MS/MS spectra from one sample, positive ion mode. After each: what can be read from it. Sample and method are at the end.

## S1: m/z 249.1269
[51.000, 5%]
[55.054, 10%] C4H7+ (C6H14N2O3S lost)
[72.081, 100%] C4H10N+ (C6H11NO3S lost)
[150.058, 18%] C5H12NO2S+ (C5H9NO lost)
[249.127, 11%] C10H21N2O3S+ precursor
Annotation: [M+H]+ of C10H20N2O3S; probably CSCCC(NC(=O)C(N)C(C)C)C(=O)O or a near isomer. Class: Carboxylic acids and derivatives. Confidence 0.74. tR 1.7 min.
Ranked candidates for C10H20N2O3S [M+H]+: CSCCC(NC(=O)C(N)C(C)C)C(=O)O: 0.74 | none of these: 0.26

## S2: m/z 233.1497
[56.050, 20%] C3H6N+ (C7H15NO4 lost)
[58.066, 3%]
[74.060, 100%] C3H8NO+ (C7H13NO3 lost)
[79.095, 3%]
[84.044, 3%]
[86.097, 33%] C5H12N+ (C5H9NO4 lost)
[101.071, 4%] C4H9N2O+ (C6H12O3 lost)
[132.102, 25%] C6H14NO2+ (C4H7NO2 lost)
[187.143, 18%] C9H19N2O2+ (CH2O2 lost)
[200.807, 4%]
[215.860, 3%]
[233.149, 24%] C10H21N2O4+ precursor
Annotation: Likely formula C10H20N2O4 ([M+H]+, ion C10H21N2O4+). Class: Carboxylic acids and derivatives. Confidence 0.99. tR 1.9 min.
Ranked candidates for C10H20N2O4 [M+H]+: Threonylleucine, CC(C)CC(NC(=O)C(N)C(C)O)C(=O)O: 0.30 | Thr-Ile, CCC(C)C(NC(=O)C(N)C(C)O)C(=O)O: 0.10 | none of these: 0.60

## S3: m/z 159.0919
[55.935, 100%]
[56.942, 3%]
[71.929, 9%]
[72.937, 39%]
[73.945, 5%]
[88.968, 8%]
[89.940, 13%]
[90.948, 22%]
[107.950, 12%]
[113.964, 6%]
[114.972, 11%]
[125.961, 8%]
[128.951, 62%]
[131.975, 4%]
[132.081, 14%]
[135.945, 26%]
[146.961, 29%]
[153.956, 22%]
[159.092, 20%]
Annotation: Likely inorganic or metal-containing ion. Confidence 0.80. tR 2.9 min.

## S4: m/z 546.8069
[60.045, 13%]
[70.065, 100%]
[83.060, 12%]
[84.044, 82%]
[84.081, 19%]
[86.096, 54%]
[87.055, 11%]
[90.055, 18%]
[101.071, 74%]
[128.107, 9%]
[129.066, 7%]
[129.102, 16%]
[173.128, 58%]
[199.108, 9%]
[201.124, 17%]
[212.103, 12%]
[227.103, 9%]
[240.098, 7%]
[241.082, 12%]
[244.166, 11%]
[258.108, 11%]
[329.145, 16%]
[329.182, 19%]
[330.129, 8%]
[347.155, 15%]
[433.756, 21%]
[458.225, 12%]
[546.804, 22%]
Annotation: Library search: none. No confident formula. Low-mass fragments fit 173.128 C8H17N2O2+, 129.102 C6H13N2O+, 129.066 C5H9N2O2+, 128.107 C7H14NO+, 101.071 C4H9N2O+, 90.055 C3H8NO2+, 87.055 C3H7N2O+, 86.096 C5H12N+, 84.081 C5H10N+, 84.044 C4H6NO+, 83.060 C4H7N2+, 70.065 C4H8N+, 60.045 C2H6NO+. Commonly read as 86.096 (leucine or isoleucine immonium), 84.081 (lysine or pipecolate immonium), 84.044 (glutamate or glutamine fragment), though other structures fit. tR 2.9 min.

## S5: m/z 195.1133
[70.065, 36%] C4H8N+ (C6H7NO2 lost)
[89.060, 100%]
[98.060, 20%] C5H8NO+ (C5H7NO lost)
[107.070, 5%]
[133.086, 19%]
[151.096, 5%]
[195.112, 53%] C10H15N2O2+ precursor
Annotation: Tentatively O=C1C2CCCN2C(=O)C2CCCN12 or a related isomer (C10H14N2O2, [M+H]+). Class: Carboxylic acids and derivatives. Confidence 0.56. tR 3.0 min.
Ranked candidates for C10H14N2O2 [M+H]+: O=C1C2CCCN2C(=O)C2CCCN12: 0.56 | C=CCC1NC(=O)C2CCCN2C1=O: 0.04 | none of these: 0.40

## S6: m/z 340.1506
[60.045, 61%] C2H6NO+
[74.060, 9%] C3H8NO+
[84.044, 13%] C4H6NO+
[101.071, 4%]
[102.055, 45%] C4H8NO2+
[120.081, 100%] C8H10N+
[129.066, 21%] C5H9N2O2+
[144.081, 4%]
[147.076, 40%] C5H11N2O3+ (C10H11NO3 lost)
[166.086, 66%] C9H12NO2+ (C6H10N2O4 lost)
[172.075, 5%] C11H10NO+ (C4H12N2O5 lost)
[175.071, 44%] C6H11N2O4+ (C9H11NO2 lost)
[207.113, 5%] C11H15N2O2+ (C4H7NO4 lost)
[235.108, 3%]
[253.118, 16%] C12H17N2O4+ (C3H5NO2 lost)
[322.139, 6%] C15H20N3O5+ (H2O lost)
Annotation: Tentatively Ser-Ser-Phe, NC(CO)C(=O)NC(CO)C(=O)NC(Cc1ccccc1)C(=O)O or a related isomer (C15H21N3O6, [M+H]+). Class: Polypeptides. Confidence 0.62. tR 3.0 min.
Ranked candidates for C15H21N3O6 [M+H]+: Ser-Ser-Phe, NC(CO)C(=O)NC(CO)C(=O)NC(Cc1ccccc1)C(=O)O: 0.62 | none of these: 0.38

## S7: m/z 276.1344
[85.028, 10%] C4H5O2+ (C10H13N3O lost)
[88.039, 11%] C3H6NO2+ (C11H12N2O lost)
[115.054, 6%] C9H7+ (C5H11N3O3 lost)
[117.057, 4%]
[130.065, 27%] C9H8N+ (C5H10N2O3 lost)
[132.081, 59%] C9H10N+ (C5H8N2O3 lost)
[142.065, 9%] C10H8N+ (C4H10N2O3 lost)
[144.081, 53%] C10H10N+ (C4H8N2O3 lost)
[159.092, 100%] C10H11N2+ (C4H7NO3 lost)
[170.061, 21%] C11H8NO+ (C3H10N2O2 lost)
[259.108, 76%] C14H15N2O3+ (NH3 lost)
[263.320, 3%]
[276.134, 7%] C14H18N3O3+ precursor
Annotation: [M+H]+ of C14H17N3O3; probably tryptophylalanine, CC(NC(=O)C(N)Cc1c[nH]c2ccccc12)C(=O)O or a near isomer. Class: Carboxylic acids and derivatives. Confidence 0.74. tR 3.1 min.
Ranked candidates for C14H17N3O3 [M+H]+: tryptophylalanine, CC(NC(=O)C(N)Cc1c[nH]c2ccccc12)C(=O)O: 0.74 | none of these: 0.26

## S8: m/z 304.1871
[55.054, 5%] C4H7+
[60.045, 17%] C2H6NO+
[72.081, 62%] C4H10N+
[87.055, 12%] C3H7N2O+
[113.059, 6%] C6H9O2+ (C7H17N3O3 lost)
[114.091, 14%] C6H12NO+ (C7H14N2O4 lost)
[118.086, 5%] C5H12NO2+ (C8H14N2O3 lost)
[159.113, 100%] C7H15N2O2+ (C6H11NO3 lost)
[180.888, 4%]
[187.108, 50%] C8H15N2O3+ (C5H11NO2 lost)
[226.894, 4%]
[280.869, 5%]
Annotation: Tentatively Ser-Val-Val, CC(C)C(NC(=O)C(NC(=O)C(N)CO)C(C)C)C(=O)O or a related isomer (C13H25N3O5, [M+H]+). Confidence 0.64. tR 3.1 min.
Ranked candidates for C13H25N3O5 [M+H]+: Ser-Val-Val, CC(C)C(NC(=O)C(NC(=O)C(N)CO)C(C)C)C(=O)O: 0.64 | none of these: 0.36

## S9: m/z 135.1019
[59.049, 18%] C3H7O+ (C3H8O2 lost)
[73.065, 100%] C4H9O+ (C2H6O2 lost)
[89.060, 20%] C4H9O2+ (C2H6O lost)
[118.038, 5%]
[120.063, 6%]
Annotation: Likely 2-(2-Ethoxyethoxy)ethanol, CCOCCOCCO (C6H14O3, [M+H]+). Class: Organooxygen compounds. Confidence 0.80. tR 3.2 min.
Ranked candidates for C6H14O3 [M+H]+: 2-(2-Ethoxyethoxy)ethanol, CCOCCOCCO: 0.80 | none of these: 0.20

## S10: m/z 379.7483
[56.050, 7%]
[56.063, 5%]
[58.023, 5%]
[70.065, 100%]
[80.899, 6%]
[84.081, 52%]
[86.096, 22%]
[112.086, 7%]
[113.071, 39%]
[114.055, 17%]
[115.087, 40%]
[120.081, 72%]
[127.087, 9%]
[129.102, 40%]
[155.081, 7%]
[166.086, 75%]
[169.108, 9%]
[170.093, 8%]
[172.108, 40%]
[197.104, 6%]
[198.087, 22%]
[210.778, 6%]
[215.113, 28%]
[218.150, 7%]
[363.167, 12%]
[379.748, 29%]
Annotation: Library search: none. No confident formula. Low-mass fragments fit 172.108 C7H14N3O2+, 129.102 C6H13N2O+, 127.087 C6H11N2O+, 120.081 C8H10N+, 115.087 C5H11N2O+, 114.055 C5H8NO2+, 113.071 C5H9N2O+, 112.086 C5H10N3+, 86.096 C5H12N+, 84.081 C5H10N+, 70.065 C4H8N+, 56.050 C3H6N+. Commonly read as 120.081 (phenylalanine immonium), 86.096 (leucine or isoleucine immonium), 84.081 (lysine or pipecolate immonium), though other structures fit. tR 3.2 min.

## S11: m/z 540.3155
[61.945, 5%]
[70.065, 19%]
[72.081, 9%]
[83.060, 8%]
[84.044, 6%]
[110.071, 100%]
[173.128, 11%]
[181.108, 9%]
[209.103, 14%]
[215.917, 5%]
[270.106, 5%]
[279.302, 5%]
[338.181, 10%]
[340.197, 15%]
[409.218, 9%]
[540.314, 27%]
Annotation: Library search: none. No confident formula. Low-mass fragments fit 173.128 C8H17N2O2+, 110.071 C5H8N3+, 84.044 C4H6NO+, 83.060 C4H7N2+, 72.081 C4H10N+, 70.065 C4H8N+. Commonly read as 110.071 (histidine immonium), 70.065 (proline immonium), though other structures fit. tR 3.3 min.

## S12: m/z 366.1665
[84.045, 11%] C4H6NO+
[84.081, 6%] C5H10N+
[86.096, 5%] C5H12N+
[90.055, 9%] C3H8NO2+
[102.055, 8%] C4H8NO2+
[120.081, 100%] C8H10N+
[136.076, 7%] C8H10NO+
[186.091, 3%]
[201.087, 11%] C8H13N2O4+ (C9H11NO2 lost)
[249.123, 23%] C13H17N2O3+ (C4H7NO3 lost)
[277.118, 22%] C14H17N2O4+ (C3H7NO2 lost)
Annotation: Tentatively Glu-Phe-Ala, CC(NC(=O)C(Cc1ccccc1)NC(=O)C(N)CCC(=O)O)C(=O)O or a related isomer (C17H23N3O6, [M+H]+). Confidence 0.52. tR 3.3 min.
Ranked candidates for C17H23N3O6 [M+H]+: Phe-Glu-Ala, CC(NC(=O)C(CCC(=O)O)NC(=O)C(N)Cc1ccccc1)C(=O)O: 0.18 | Glu-Phe-Ala, CC(NC(=O)C(Cc1ccccc1)NC(=O)C(N)CCC(=O)O)C(=O)O: 0.06 | none of these: 0.76

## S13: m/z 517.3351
[56.050, 5%] C3H6N+
[70.065, 12%] C4H8N+
[72.081, 8%] C4H10N+
[74.060, 5%] C3H8NO+
[84.045, 4%]
[84.081, 100%] C5H10N+
[86.097, 25%] C5H12N+
[101.107, 3%]
[110.071, 3%]
[113.072, 4%] C5H9N2O+
[129.102, 21%] C6H13N2O+
[141.103, 4%] C7H13N2O+
[186.124, 4%] C8H16N3O2+
[187.145, 7%] C9H19N2O2+
[226.154, 4%] C11H20N3O2+
[517.334, 68%] C23H45N6O7+ precursor
Annotation: Ion formula probably C23H45N6O7+. Confidence 0.75. tR 3.4 min.

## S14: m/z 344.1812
[54.900, 3%]
[55.018, 3%]
[69.070, 5%] C5H9+
[70.065, 33%] C4H8N+
[86.096, 31%] C5H12N+
[88.039, 7%] C3H6NO2+
[97.000, 3%]
[99.044, 12%] C5H7O2+
[116.071, 100%] C5H10NO2+
[141.102, 5%] C7H13N2O+
[156.102, 11%] C8H14NO2+ (C7H12N2O4 lost)
[201.123, 39%] C9H17N2O3+ (C6H9NO3 lost)
[229.118, 8%] C10H17N2O4+ (C5H9NO2 lost)
Annotation: Tentatively Asp-Ile-Pro, CCC(C)C(NC(=O)C(N)CC(=O)O)C(=O)N1CCCC1C(=O)O or a related isomer (C15H25N3O6, [M+H]+). Class: Carboxylic acids and derivatives. Confidence 0.57. tR 3.4 min.
Ranked candidates for C15H25N3O6 [M+H]+: Asp-Ile-Pro, CCC(C)C(NC(=O)C(N)CC(=O)O)C(=O)N1CCCC1C(=O)O: 0.57 | Asp-Leu-Pro, CC(C)CC(NC(=O)C(N)CC(=O)O)C(=O)N1CCCC1C(=O)O: 0.05 | none of these: 0.38

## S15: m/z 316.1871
[55.055, 4%]
[57.070, 4%]
[60.045, 15%] C2H6NO+
[69.070, 10%] C5H9+
[70.065, 42%] C4H8N+
[77.009, 3%]
[79.054, 3%]
[81.070, 5%] C6H9+
[86.096, 44%] C5H12N+
[87.055, 8%] C3H7N2O+
[93.070, 6%] C7H9+
[95.086, 3%]
[97.065, 6%] C6H9O+
[97.101, 3%]
[116.071, 100%] C5H10NO2+
[121.102, 9%] C9H13+ (C5H13N3O5 lost)
[122.105, 4%]
[128.107, 4%]
[139.112, 7%] C9H15O+ (C5H11N3O4 lost)
[173.129, 43%] C8H17N2O2+ (C6H9NO3 lost)
[201.123, 10%] C9H17N2O3+ (C5H9NO2 lost)
[203.128, 16%] C10H19O4+ (C4H7N3O lost)
[204.131, 10%]
[219.868, 3%]
[259.190, 10%]
[298.354, 4%]
Annotation: Tentatively Leu-Ser-Pro, CC(C)CC(N)C(=O)NC(CO)C(=O)N1CCCC1C(=O)O or a related isomer (C14H25N3O5, [M+H]+). Confidence 0.51. tR 3.5 min.
Ranked candidates for C14H25N3O5 [M+H]+: Ser-Ile-Pro, CCC(C)C(NC(=O)C(N)CO)C(=O)N1CCCC1C(=O)O: 0.05 | Ser-Leu-Pro, CC(C)CC(NC(=O)C(N)CO)C(=O)N1CCCC1C(=O)O: 0.04 | Leu-Ser-Pro, CC(C)CC(N)C(=O)NC(CO)C(=O)N1CCCC1C(=O)O: 0.03 | none of these: 0.88

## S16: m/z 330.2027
[50.907, 6%]
[56.050, 8%] C3H6N+
[67.050, 6%]
[70.065, 37%] C4H8N+
[74.060, 16%] C3H8NO+
[84.044, 7%] C4H6NO+
[86.096, 30%] C5H12N+
[101.071, 25%] C4H9N2O+
[116.071, 100%] C5H10NO2+
[120.081, 18%] C8H10N+
[121.084, 15%]
[142.123, 11%] C8H16NO+ (C7H12N2O4 lost)
[158.802, 8%]
[187.144, 81%] C9H19N2O2+ (C6H9NO3 lost)
[215.139, 31%] C10H19N2O3+ (C5H9NO2 lost)
Annotation: Likely formula C15H27N3O5 ([M+H]+, ion C15H28N3O5+). Class: Carboxylic acids and derivatives. Confidence 0.98. tR 3.5 min.
Ranked candidates for C15H27N3O5 [M+H]+: Thr-Ile-Pro, CCC(C)C(NC(=O)C(N)C(C)O)C(=O)N1CCCC1C(=O)O: 0.17 | Thr-Leu-Pro, CC(C)CC(NC(=O)C(N)C(C)O)C(=O)N1CCCC1C(=O)O: 0.09 | none of these: 0.74

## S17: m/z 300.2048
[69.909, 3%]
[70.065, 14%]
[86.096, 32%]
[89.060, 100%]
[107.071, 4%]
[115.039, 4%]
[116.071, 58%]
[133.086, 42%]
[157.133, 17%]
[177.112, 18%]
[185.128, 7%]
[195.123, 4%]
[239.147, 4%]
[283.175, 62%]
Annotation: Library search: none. No confident formula. Low-mass fragments fit 157.133 C8H17N2O+, 89.060 C4H9O2+, 86.096 C5H12N+, 70.065 C4H8N+. Commonly read as 89.060 (polyethylene glycol unit), 86.096 (leucine or isoleucine immonium), though other structures fit. tR 3.5 min.

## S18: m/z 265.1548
[55.054, 11%] C4H7+
[72.081, 100%] C4H10N+ (C10H11NO3 lost)
[120.081, 11%] C8H10N+ (C6H11NO3 lost)
[166.086, 11%] C9H12NO2+ (C5H9NO lost)
[265.154, 5%] C14H21N2O3+ precursor
Annotation: [M+H]+ of C14H20N2O3; probably Valylphenylalanine, CC(C)C(N)C(=O)NC(Cc1ccccc1)C(=O)O or a near isomer. Class: Carboxylic acids and derivatives. Confidence 0.77. tR 3.6 min.
Ranked candidates for C14H20N2O3 [M+H]+: Valylphenylalanine, CC(C)C(N)C(=O)NC(Cc1ccccc1)C(=O)O: 0.77 | none of these: 0.23

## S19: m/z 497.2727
[69.070, 8%] C5H9+
[70.065, 68%] C4H8N+
[84.044, 8%] C4H6NO+
[84.081, 21%] C5H10N+
[86.096, 87%] C5H12N+
[88.039, 15%] C3H6NO2+
[91.054, 24%] C7H7+
[110.071, 8%] C5H8N3+
[112.087, 16%] C5H10N3+
[115.087, 8%] C5H11N2O+
[119.049, 19%] C8H7O+
[129.103, 12%] C6H13N2O+
[136.076, 100%] C8H10NO+
[141.103, 7%] C7H13N2O+
[157.109, 11%] C6H13N4O+
[188.070, 9%] C11H10NO2+
[201.123, 40%] C9H17N2O3+
[202.122, 10%] C13H16NO+
[253.118, 8%] C12H17N2O4+
[381.235, 6%] C15H33N4O7+ (C7H4N2 lost)
[396.202, 7%]
[438.752, 36%]
[439.251, 11%]
[439.756, 20%]
[440.259, 8%]
[452.746, 10%]
[461.755, 6%]
[497.271, 72%] C22H37N6O7+ precursor
Annotation: Ion formula probably C22H37N6O7+. This spectrum alone may not be enough to confirm it. Confidence 0.52. tR 3.6 min.
Ranked candidates for C22H36N6O7 [M+H]+: CCC(C)C(NC(=O)C1CCCN1C(=O)CN)C(=O)N1CCCC1C(=O)NC(CC(N)=O)C(=O)O: 0.10 | none of these: 0.90

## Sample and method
Organism or sample type: Homo sapiens
MS platform: Q Exactive
Clinical group: cystic fibrosis
Title: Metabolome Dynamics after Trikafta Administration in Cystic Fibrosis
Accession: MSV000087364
